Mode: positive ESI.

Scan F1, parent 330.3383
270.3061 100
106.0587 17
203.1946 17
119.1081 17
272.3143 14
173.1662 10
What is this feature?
Ion formula C20H44NO2+; adduct and structure open. Some main peaks are unassigned, so the spectrum may be mixed. RT 1717 s.

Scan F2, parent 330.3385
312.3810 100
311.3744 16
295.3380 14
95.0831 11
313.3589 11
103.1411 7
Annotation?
Ion formula probably C20H44NO2+. Some main peaks are unassigned, so the spectrum may be mixed. RT 1728 s.

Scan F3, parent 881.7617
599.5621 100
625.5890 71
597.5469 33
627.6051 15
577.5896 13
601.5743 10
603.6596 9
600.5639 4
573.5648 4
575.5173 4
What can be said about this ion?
Ion formula C55H102NaO6+; adduct and structure open. This scan alone may not settle the call. RT 1703 s.

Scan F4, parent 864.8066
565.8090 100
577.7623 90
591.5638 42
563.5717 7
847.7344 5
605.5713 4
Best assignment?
Ion formula probably C54H106NO6+. This scan alone may not settle the call. RT 1705 s.

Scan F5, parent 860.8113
198.1862 100 C12H24NO+
603.5343 30
581.5441 23
602.5237 17
580.5416 14
160.8753 10
375.7618 10
143.1045 9
728.0201 9
340.7425 9
127.0433 9
207.8676 9
443.9192 9
429.9355 9
What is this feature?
Ion formula probably C55H106NO5+. (p = 0.65). RT 1732 s.

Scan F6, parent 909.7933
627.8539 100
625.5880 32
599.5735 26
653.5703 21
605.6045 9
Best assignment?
Ion formula C57H106NaO6+; adduct and structure open. This scan alone may not settle the call. RT 1720 s.

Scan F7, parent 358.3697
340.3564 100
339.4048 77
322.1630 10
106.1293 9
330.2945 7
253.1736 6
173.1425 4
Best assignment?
Ion formula probably C22H48NO2+. RT 1739 s.

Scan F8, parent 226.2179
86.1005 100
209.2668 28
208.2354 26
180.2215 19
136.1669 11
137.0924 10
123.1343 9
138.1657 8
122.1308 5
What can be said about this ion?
Ion formula probably C14H28NO+. This scan alone may not settle the call. Some main peaks are unassigned, so the spectrum may be mixed. RT 1729 s.

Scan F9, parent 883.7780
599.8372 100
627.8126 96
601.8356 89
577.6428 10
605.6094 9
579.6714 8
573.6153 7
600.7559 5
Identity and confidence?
Ion formula C55H104NaO6+; adduct and structure open. This scan alone may not settle the call. Some main peaks are unassigned, so the spectrum may be mixed. RT 1722 s.

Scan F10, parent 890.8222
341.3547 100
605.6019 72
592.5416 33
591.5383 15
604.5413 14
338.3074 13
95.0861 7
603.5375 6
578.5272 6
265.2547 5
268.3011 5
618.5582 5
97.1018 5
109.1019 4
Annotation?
Ion formula C56H108NO6+; adduct and structure open. RT 1705 s.

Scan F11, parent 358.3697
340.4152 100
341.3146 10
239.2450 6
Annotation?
Ion formula C22H48NO2+; adduct and structure open. RT 1702 s.

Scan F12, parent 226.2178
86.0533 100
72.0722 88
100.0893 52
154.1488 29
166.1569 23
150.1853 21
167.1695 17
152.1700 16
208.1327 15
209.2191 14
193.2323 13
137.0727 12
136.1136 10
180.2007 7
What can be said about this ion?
Ion formula probably C14H28NO+. Some main peaks are unassigned, so the spectrum may be mixed. RT 1716 s.

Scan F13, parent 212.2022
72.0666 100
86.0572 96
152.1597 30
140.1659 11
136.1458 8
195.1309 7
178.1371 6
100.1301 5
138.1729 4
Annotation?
Ion formula probably C13H26NO+. This scan alone may not settle the call. Some main peaks are unassigned, so the spectrum may be mixed. RT 1706 s.

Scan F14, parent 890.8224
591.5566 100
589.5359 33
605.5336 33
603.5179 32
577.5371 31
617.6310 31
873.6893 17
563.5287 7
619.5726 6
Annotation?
Ion formula probably C56H108NO6+. RT 1713 s.

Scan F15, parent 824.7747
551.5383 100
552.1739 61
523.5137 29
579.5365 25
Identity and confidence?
Ion formula C51H102NO6+; adduct and structure open. RT 1697 s.

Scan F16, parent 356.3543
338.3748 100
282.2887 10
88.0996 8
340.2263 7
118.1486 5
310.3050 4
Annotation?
Ion formula C22H46NO2+; adduct and structure open. Some main peaks are unassigned, so the spectrum may be mixed. RT 1730 s.

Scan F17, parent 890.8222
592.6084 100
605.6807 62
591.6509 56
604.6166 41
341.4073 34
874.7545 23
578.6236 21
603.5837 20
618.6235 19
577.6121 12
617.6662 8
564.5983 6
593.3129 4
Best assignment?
Ion formula probably C56H108NO6+. RT 1705 s.

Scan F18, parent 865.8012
341.3547 100 C21H45N2O+
579.5862 64 C37H75N2O2+
592.5397 25
566.5256 20
578.5216 18
565.5160 14
577.5232 12 C37H69O4+
312.2938 10
95.0866 9 C7H11+
268.3028 9
591.5392 8 C38H71O4+
135.1184 6 C10H15+
324.0109 5
606.5627 5
What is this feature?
Ion formula probably C53H105N2O6+. This scan alone may not settle the call. (p = 0.77). RT 1699 s.

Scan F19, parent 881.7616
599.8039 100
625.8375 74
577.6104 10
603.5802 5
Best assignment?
Ion formula C55H102NaO6+; adduct and structure open. This scan alone may not settle the call. Some main peaks are unassigned, so the spectrum may be mixed. RT 1694 s.

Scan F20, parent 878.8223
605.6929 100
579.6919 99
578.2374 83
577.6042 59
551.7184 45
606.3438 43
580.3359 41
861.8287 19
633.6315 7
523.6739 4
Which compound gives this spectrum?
Ion formula probably C55H108NO6+. RT 1721 s.

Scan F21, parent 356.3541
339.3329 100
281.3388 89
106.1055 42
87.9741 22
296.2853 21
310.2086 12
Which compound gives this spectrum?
Ion formula C22H46NO2+; adduct and structure open. Some main peaks are unassigned, so the spectrum may be mixed. RT 1701 s.

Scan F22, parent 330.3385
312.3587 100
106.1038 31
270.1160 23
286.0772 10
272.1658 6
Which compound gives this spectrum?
Ion formula probably C20H44NO2+. Some main peaks are unassigned, so the spectrum may be mixed. RT 1736 s.

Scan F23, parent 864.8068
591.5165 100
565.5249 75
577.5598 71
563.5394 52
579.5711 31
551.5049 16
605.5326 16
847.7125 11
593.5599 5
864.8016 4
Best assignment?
Ion formula C54H106NO6+; adduct and structure open. RT 1713 s.

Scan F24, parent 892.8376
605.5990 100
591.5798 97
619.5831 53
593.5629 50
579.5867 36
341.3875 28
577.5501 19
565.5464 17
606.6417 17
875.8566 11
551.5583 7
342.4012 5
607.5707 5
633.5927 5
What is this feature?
Ion formula probably C56H110NO6+. RT 1735 s.

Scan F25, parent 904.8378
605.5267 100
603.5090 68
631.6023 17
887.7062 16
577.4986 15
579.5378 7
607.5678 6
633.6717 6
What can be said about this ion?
Ion formula C57H110NO6+; adduct and structure open. Some main peaks are unassigned, so the spectrum may be mixed. RT 1728 s.

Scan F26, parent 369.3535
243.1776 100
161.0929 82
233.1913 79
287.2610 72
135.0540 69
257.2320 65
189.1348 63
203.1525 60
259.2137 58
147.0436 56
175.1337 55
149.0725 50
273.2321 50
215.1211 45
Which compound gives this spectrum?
Ion formula C27H45+; adduct and structure open. This scan alone may not settle the call. Some main peaks are unassigned, so the spectrum may be mixed. RT 1716 s.

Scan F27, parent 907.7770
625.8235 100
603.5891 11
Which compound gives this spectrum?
Ion formula probably C57H104NaO6+. Some main peaks are unassigned, so the spectrum may be mixed. RT 1695 s.

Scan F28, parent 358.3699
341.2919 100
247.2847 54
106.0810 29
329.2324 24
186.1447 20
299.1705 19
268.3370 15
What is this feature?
Ion formula probably C22H48NO2+. RT 1730 s.

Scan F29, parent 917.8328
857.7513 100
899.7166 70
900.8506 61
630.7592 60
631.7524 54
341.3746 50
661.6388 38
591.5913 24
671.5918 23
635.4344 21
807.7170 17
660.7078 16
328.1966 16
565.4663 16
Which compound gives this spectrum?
Ion formula probably C57H109N2O6+. Another ion of the same compound would help confirm this. RT 1694 s.

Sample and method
Sample origin: Homo sapiens
Instrument: LTQ Orbitrap Velos
Study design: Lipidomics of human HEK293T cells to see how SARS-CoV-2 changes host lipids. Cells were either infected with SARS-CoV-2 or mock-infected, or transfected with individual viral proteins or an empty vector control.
Treatment: viral protein E plasmid
Time: 48 h
Strain: HEK293T
Material: cells
Project: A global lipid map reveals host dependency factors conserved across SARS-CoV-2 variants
